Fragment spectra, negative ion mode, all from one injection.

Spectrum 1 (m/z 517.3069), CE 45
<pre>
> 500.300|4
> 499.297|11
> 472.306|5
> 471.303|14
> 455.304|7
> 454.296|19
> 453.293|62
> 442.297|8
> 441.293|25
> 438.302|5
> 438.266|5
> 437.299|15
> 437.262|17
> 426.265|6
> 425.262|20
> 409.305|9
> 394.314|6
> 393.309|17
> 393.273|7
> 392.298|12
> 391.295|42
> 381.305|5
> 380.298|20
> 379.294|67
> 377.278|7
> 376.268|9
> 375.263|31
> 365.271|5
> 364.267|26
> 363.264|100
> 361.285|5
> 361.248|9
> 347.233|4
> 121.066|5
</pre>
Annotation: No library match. Tentative formulas, best first: C32H41N2O4- (93% of fragment height). Mass differences fit H2O to 499.297, CH2O2 to 471.303, CH2O2 + H2O to 453.293. Elutes at 8.2 min.

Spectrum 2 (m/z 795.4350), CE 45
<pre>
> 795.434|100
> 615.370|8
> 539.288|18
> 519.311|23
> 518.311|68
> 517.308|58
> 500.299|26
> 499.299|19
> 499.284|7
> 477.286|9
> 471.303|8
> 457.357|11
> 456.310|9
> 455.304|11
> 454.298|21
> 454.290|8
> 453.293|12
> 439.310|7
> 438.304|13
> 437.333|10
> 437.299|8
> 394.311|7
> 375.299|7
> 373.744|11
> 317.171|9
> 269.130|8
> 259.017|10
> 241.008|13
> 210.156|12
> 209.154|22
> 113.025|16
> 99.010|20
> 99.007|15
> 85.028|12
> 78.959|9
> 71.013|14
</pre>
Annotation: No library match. No confident formula. Mass differences fit C6H12O6 to 615.370. Fragments with one fitting formula: 113.025 C5H5O3-, 99.010 C4H3O3-, 71.013 C3H3O2-. Elutes at 8.2 min.

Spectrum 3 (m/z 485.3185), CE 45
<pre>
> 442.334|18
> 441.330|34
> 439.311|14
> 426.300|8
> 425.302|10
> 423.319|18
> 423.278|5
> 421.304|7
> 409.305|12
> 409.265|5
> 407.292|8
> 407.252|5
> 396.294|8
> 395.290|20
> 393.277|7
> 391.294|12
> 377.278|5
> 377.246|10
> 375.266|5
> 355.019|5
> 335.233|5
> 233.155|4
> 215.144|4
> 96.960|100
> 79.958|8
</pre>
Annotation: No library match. Tentative formulas, best first: C23H51O6P2- (94% of fragment height). Mass differences fit CO2 to 441.330, CH2O2 to 439.311. Elutes at 8.5 min.

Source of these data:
MS platform: Waters SYNAPT G2-S
